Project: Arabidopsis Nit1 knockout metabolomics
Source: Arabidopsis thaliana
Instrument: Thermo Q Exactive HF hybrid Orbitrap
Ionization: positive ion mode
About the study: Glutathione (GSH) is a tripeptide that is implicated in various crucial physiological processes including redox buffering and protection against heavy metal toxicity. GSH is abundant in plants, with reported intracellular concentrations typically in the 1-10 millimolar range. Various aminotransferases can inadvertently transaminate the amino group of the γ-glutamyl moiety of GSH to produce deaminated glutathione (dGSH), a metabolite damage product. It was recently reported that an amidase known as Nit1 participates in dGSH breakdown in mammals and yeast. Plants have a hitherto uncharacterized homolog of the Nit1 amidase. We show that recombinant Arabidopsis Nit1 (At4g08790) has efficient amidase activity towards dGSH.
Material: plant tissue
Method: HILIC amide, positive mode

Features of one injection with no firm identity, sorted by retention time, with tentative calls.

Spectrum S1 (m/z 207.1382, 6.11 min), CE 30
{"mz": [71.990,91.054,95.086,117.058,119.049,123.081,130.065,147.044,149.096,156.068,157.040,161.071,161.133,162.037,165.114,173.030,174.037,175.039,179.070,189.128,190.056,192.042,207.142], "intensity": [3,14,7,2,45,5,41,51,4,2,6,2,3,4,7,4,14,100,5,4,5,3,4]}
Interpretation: Fragment formulas: 189.128 C13H17O+, 123.081 C8H11O+, 119.049 C8H7O+, 95.086 C7H11+, 91.054 C7H7+. Tentative composition C13H19O2+. Much of the strong signal is not assigned to this ion. The spectrum may be mixed.

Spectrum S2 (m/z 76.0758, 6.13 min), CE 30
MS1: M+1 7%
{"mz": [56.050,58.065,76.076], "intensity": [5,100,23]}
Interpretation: Likely N-Methylethanolamine, CNCCO (C3H9NO, [M+H]+). Likely class: Organonitrogen compounds.
Ranked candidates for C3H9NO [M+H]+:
  0.74 N-Methylethanolamine, CNCCO
  0.04 Trimethylamine N-oxide, C[N+](C)(C)[O-]
  0.22 other

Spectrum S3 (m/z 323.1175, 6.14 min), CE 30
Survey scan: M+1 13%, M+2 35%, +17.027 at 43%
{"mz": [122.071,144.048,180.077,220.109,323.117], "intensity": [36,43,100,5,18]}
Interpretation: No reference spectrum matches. Candidate ion formulas, none certain: C14H19N4O3S+ (score 0.90, explains 91%). If right, neutral C14H18N4O3S, [M+H]+. Assuming C14H19N4O3S+: assigned ions: 220.109 C11H14N3O2+, 180.077 C8H10N3O2+, 144.048 C6H10NOS+, 122.071 C6H8N3+.

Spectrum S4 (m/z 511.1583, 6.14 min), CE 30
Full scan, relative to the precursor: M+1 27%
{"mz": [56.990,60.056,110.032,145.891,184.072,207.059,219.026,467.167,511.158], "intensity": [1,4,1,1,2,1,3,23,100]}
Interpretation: Ion formula C22H32KO11+; adduct and structure open. This ion alone may not settle the call.

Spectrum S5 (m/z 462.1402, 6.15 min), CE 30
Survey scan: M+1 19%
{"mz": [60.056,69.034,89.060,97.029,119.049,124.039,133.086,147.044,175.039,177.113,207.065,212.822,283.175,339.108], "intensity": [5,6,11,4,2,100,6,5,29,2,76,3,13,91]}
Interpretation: Tentative composition C22H24NO10+.

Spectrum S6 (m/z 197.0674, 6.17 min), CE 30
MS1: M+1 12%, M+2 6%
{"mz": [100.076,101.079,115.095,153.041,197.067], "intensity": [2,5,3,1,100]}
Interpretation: Ion formula C6H14NO4S+; adduct and structure open. The selected precursor is its M+1 isotope peak.

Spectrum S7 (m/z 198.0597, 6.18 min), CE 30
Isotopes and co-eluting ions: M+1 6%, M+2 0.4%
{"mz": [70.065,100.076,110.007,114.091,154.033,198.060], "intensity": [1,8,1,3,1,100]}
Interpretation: Likely 2-morpholin-4-ylethanesulfonyl fluoride, O=S(=O)(F)CCN1CCOCC1 (C6H12FNO3S, [M+H]+).
Ranked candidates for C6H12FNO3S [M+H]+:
  0.75 2-morpholin-4-ylethanesulfonyl fluoride, O=S(=O)(F)CCN1CCOCC1
  0.25 other

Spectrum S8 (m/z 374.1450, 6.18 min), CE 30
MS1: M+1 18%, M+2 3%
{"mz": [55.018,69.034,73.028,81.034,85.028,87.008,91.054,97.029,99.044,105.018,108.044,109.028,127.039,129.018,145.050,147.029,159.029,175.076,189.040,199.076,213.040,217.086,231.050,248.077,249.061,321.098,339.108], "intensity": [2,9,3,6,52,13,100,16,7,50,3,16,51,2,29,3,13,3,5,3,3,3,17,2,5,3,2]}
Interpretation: Peaks explained: 231.050 C9H11O7+, 145.050 C6H9O4+, 127.039 C6H7O3+, 105.018 C3H5O4+, 91.054 C7H7+, 85.028 C4H5O2+. Tentatively O=C(O)CC(=O)OCC1OC(OCc2ccccc2)C(O)C(O)C1O or a related isomer (C16H20O9, [M+NH4]+). Likely class: Organooxygen compounds.
Ranked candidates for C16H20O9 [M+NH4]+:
  0.56 O=C(O)CC(=O)OCC1OC(OCc2ccccc2)C(O)C(O)C1O
  0.44 other

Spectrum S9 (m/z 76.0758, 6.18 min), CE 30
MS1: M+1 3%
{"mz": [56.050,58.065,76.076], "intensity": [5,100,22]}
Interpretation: Likely N-Methylethanolamine, CNCCO (C3H9NO, [M+H]+).
Ranked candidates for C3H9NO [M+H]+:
  0.74 N-Methylethanolamine, CNCCO
  0.04 Trimethylamine N-oxide, C[N+](C)(C)[O-]
  0.22 other

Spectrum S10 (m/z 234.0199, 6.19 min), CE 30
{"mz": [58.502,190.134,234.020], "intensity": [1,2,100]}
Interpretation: Tentative composition C6H13KNO4S+. This ion alone may not settle the call.

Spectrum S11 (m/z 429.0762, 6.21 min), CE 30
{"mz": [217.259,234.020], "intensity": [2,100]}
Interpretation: Tentative composition C12H26KN2O8S2+. This ion alone may not settle the call.

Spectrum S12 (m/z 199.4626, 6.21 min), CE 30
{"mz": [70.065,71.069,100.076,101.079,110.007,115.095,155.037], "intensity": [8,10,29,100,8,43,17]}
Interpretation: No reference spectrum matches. No confident formula. The spectrum may be mixed.

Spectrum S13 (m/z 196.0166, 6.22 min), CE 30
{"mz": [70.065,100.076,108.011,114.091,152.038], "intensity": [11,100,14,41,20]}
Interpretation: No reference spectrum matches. No confident formula. The spectrum may be mixed.

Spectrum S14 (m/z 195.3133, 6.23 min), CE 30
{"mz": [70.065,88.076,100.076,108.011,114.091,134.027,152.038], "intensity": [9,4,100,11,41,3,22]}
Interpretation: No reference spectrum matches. No confident formula.

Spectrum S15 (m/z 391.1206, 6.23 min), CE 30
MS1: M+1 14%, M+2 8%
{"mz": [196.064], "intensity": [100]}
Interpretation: Tentative composition C12H27N2O8S2+.

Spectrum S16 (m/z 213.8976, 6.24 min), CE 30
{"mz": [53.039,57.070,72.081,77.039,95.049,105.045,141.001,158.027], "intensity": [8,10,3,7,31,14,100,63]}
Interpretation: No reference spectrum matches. No confident formula. The spectrum may be mixed.

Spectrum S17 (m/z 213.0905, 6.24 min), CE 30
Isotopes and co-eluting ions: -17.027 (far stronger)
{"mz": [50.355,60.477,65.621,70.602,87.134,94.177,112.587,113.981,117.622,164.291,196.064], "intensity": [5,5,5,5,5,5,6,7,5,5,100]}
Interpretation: Ion formula C6H17N2O4S+; adduct and structure open. This scan alone may not settle the call.
Ranked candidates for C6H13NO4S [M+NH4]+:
  0.30 MES, O=S(=O)(O)CCN1CCOCC1
  0.70 other

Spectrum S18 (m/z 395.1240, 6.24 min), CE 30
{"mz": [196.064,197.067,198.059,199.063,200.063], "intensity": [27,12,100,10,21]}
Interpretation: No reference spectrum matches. Candidate ion formulas, none certain: C19H21F2N2O3S+ (score 0.39, explains 100%). The spectrum may be mixed.

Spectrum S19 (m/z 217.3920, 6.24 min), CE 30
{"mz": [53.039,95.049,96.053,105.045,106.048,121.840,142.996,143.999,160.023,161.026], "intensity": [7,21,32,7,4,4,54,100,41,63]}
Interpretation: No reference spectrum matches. No confident formula.
